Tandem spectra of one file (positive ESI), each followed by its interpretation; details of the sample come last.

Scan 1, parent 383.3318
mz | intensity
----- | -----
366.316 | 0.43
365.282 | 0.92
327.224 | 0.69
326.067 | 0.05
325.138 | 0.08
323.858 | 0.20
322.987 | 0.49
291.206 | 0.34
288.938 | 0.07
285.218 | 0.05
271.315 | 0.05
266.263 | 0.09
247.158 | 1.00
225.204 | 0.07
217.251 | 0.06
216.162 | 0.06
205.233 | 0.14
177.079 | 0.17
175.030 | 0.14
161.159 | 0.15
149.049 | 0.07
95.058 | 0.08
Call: Ion formula probably C27H43O+. This scan alone may not settle the call. Some main peaks are unassigned, so the spectrum may be mixed. Retention 2.0 min.

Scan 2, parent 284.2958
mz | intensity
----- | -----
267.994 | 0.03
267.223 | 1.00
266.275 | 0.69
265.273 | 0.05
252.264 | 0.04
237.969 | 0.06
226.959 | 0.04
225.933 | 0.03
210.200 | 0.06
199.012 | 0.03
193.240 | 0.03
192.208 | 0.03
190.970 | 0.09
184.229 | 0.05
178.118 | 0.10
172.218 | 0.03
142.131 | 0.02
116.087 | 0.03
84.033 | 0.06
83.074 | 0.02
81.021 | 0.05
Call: Ion formula probably C18H38NO+. This scan alone may not settle the call. Some main peaks are unassigned, so the spectrum may be mixed. Retention 1.1 min.

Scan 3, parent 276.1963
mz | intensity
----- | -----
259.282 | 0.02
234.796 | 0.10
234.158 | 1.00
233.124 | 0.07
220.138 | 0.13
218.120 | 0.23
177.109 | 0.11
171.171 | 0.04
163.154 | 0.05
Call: Ion formula probably C17H26NO2+. This scan alone may not settle the call. Some main peaks are unassigned, so the spectrum may be mixed. Retention 0.5 min.

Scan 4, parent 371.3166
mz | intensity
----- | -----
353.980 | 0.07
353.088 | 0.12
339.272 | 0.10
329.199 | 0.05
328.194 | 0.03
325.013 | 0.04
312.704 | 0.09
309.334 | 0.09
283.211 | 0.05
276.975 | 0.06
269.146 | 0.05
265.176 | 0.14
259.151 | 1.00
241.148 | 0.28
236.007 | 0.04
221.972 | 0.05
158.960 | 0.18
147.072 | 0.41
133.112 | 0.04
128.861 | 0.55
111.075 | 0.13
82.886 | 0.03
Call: Ion formula probably C22H43O4+. This scan alone may not settle the call. Some main peaks are unassigned, so the spectrum may be mixed. Retention 0.5 min.

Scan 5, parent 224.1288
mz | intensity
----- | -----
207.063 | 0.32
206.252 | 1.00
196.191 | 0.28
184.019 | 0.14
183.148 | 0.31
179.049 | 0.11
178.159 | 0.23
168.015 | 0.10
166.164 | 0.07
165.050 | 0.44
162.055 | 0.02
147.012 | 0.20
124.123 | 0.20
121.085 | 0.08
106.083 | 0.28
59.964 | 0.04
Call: Ion formula probably C12H18NO3+. This scan alone may not settle the call. Some main peaks are unassigned, so the spectrum may be mixed. Retention 0.4 min.

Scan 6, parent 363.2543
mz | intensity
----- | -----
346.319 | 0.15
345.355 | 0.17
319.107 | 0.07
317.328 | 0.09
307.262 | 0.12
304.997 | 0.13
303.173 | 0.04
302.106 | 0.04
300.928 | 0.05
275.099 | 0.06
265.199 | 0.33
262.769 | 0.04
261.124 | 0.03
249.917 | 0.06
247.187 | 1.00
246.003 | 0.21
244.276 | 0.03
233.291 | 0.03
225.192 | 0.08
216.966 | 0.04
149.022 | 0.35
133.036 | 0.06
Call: Ion formula probably C22H35O4+. This scan alone may not settle the call. Some main peaks are unassigned, so the spectrum may be mixed. Retention 1.6 min.

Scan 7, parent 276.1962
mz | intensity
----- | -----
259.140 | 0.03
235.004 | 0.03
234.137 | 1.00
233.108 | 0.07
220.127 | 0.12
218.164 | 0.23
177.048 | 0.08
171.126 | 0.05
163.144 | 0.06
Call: Ion formula C17H26NO2+; adduct and structure open. This scan alone may not settle the call. Some main peaks are unassigned, so the spectrum may be mixed. Retention 0.1 min.

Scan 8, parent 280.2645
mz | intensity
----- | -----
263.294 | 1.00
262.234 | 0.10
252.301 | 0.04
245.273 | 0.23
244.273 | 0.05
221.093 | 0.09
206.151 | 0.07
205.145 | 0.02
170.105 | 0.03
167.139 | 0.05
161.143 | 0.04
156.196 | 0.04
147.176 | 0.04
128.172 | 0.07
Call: Ion formula probably C18H34NO+. This scan alone may not settle the call. Some main peaks are unassigned, so the spectrum may be mixed. Retention 0.2 min.

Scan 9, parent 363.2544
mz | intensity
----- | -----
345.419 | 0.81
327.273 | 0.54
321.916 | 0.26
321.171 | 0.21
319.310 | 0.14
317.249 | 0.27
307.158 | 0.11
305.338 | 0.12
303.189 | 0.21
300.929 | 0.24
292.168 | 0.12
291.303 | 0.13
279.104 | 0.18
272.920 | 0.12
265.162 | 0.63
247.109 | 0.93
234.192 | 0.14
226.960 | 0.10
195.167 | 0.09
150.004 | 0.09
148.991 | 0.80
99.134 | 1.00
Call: Neutral losses: CH2O2 to 317.249. Ion formula probably C22H35O4+. This scan alone may not settle the call. Some main peaks are unassigned, so the spectrum may be mixed. Retention 1.9 min.

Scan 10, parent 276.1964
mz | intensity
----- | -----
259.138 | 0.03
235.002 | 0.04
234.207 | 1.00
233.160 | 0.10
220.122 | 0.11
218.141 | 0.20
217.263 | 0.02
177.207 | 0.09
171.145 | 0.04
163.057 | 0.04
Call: Ion formula C17H26NO2+; adduct and structure open. This scan alone may not settle the call. Some main peaks are unassigned, so the spectrum may be mixed. Retention 1.7 min.

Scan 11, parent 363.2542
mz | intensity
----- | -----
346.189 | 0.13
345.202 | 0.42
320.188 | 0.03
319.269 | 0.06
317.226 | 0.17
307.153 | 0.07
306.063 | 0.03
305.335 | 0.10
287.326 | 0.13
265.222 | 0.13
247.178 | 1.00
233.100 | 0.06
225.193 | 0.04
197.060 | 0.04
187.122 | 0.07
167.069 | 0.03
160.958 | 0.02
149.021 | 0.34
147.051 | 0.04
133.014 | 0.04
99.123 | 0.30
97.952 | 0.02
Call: Ion formula probably C22H35O4+. This scan alone may not settle the call. Some main peaks are unassigned, so the spectrum may be mixed. Retention 0.7 min.

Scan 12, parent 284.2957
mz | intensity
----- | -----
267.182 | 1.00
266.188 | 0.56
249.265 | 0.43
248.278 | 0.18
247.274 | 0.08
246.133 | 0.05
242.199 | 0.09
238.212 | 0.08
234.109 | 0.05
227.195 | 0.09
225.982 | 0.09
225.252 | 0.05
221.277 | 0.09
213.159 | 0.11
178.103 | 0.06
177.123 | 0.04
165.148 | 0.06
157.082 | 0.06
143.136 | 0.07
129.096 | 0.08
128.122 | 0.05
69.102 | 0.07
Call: Ion formula probably C18H38NO+. Some main peaks are unassigned, so the spectrum may be mixed. Retention 2.0 min.

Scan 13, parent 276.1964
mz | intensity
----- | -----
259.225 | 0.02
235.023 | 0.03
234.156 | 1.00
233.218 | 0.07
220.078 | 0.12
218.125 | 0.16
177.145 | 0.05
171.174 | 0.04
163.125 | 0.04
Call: Ion formula probably C17H26NO2+. This scan alone may not settle the call. Some main peaks are unassigned, so the spectrum may be mixed. Retention 1.0 min.

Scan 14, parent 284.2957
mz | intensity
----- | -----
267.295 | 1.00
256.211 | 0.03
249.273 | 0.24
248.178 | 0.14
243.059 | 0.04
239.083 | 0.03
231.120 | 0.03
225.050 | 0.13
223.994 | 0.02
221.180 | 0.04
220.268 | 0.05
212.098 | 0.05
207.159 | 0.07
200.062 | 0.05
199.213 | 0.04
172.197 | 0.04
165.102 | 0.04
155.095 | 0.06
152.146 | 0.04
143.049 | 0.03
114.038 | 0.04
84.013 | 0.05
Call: Ion formula probably C18H38NO+. Retention 0.0 min.

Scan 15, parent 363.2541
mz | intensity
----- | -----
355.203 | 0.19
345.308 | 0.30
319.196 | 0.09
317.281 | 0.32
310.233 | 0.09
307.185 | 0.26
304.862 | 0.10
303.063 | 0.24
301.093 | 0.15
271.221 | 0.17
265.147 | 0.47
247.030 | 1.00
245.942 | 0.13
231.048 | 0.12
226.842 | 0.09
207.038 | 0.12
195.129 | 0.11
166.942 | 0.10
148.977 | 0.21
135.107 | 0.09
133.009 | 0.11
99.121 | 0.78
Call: Ion formula probably C22H35O4+. This scan alone may not settle the call. Some main peaks are unassigned, so the spectrum may be mixed. Retention 1.2 min.

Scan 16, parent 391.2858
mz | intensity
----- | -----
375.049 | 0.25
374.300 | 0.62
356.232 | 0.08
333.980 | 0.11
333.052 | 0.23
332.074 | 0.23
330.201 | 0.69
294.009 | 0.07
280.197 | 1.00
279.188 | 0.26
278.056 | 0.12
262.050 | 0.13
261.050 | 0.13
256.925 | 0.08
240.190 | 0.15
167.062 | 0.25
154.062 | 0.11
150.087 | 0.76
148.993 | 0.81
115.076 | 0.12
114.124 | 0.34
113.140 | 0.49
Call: Ion formula probably C24H39O4+. This scan alone may not settle the call. Some main peaks are unassigned, so the spectrum may be mixed. Retention 1.9 min.

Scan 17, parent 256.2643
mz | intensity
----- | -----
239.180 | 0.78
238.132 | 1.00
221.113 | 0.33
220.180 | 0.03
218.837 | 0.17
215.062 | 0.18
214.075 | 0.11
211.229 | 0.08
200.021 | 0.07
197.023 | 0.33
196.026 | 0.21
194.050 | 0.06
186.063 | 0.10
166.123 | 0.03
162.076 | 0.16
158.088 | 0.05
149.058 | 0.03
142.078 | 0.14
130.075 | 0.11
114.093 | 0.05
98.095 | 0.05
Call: Ion formula probably C16H34NO+. This scan alone may not settle the call. Some main peaks are unassigned, so the spectrum may be mixed. Retention 2.0 min.

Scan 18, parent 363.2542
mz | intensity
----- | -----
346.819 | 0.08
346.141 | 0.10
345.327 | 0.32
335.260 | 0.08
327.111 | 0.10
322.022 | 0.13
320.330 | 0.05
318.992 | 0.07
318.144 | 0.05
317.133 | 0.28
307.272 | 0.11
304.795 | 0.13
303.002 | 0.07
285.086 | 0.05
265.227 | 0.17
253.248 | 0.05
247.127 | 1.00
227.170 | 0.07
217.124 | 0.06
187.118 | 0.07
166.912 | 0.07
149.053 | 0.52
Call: Ion formula probably C22H35O4+. This scan alone may not settle the call. Some main peaks are unassigned, so the spectrum may be mixed. Retention 0.4 min.

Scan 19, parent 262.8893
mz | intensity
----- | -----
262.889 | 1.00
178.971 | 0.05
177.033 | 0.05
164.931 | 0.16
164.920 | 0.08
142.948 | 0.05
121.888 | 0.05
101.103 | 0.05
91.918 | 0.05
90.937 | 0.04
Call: Reads as inorganic or metal-containing ion. Retention 0.6 min.

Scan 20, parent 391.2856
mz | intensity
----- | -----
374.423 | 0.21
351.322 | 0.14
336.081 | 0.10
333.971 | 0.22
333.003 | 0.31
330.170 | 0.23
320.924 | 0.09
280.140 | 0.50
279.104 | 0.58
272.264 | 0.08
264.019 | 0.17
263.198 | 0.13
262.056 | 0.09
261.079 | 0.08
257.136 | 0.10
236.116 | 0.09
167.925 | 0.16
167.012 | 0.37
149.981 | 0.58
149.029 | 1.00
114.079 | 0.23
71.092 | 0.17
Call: Ion formula probably C24H39O4+. This scan alone may not settle the call. Some main peaks are unassigned, so the spectrum may be mixed. Retention 0.9 min.

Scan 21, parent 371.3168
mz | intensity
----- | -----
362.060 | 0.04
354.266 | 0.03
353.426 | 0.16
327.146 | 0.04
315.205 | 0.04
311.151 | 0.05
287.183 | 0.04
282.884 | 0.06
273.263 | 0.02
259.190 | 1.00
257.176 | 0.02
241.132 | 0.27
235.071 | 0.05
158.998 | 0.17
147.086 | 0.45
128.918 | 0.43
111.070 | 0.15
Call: Ion formula probably C22H43O4+. Some main peaks are unassigned, so the spectrum may be mixed. Retention 0.2 min.

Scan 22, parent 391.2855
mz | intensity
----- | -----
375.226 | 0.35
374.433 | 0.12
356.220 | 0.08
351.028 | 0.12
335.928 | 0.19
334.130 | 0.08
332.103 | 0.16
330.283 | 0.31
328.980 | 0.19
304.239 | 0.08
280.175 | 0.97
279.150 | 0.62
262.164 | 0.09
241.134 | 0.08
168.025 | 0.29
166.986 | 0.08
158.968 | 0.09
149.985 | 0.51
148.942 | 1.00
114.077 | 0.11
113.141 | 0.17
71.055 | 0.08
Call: Ion formula probably C24H39O4+. This scan alone may not settle the call. Some main peaks are unassigned, so the spectrum may be mixed. Retention 0.5 min.

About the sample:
Organism or sample type: Homo sapiens
Instrument: LTQ Orbitrap Velos
Treatment: SARS-CoV-2 infection (USA-WA1/2020)
Material: cells
Strain: HEK293T-ACE2
Project: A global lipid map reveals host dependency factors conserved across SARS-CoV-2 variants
